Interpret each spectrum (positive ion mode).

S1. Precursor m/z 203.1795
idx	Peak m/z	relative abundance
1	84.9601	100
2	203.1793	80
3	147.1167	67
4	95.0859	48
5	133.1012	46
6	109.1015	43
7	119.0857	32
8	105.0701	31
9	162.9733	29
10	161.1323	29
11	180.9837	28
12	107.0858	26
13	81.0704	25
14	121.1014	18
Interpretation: By mass alone: 161.1323 C12H17+, 147.1167 C11H15+, 119.0857 C9H11+, 109.1015 C8H13+, 107.0858 C8H11+, 105.0701 C8H9+, 95.0859 C7H11+, 81.0704 C6H9+. Observed at 3.3 min.

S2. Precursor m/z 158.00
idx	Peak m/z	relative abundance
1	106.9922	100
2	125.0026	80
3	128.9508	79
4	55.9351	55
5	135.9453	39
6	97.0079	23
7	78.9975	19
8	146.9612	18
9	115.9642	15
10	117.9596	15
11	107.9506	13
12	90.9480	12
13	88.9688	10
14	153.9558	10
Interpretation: Likely inorganic or metal-containing ion. Observed at 3.3 min.

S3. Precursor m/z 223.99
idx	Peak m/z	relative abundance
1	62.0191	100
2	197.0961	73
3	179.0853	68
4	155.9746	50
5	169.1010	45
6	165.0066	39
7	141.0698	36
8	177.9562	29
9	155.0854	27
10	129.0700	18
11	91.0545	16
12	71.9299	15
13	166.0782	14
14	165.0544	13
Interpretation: Likely inorganic or metal-containing ion. This scan alone may not settle the call. Observed at 3.3 min.

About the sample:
Organism or sample type: Euphorbiaceae
MS platform: Q-Exactive Plus
Preparation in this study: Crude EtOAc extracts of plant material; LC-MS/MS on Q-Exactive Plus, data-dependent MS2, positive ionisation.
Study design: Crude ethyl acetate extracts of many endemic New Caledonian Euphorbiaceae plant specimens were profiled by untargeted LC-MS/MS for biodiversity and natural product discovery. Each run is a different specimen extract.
Sample: extract: ethyl acetate; setting: New Caledonia; material: plant crude extract; method: Q-Exactive Plus, ddMS2, positive mode
Project: New Caledonian Euphorbiaceae part2
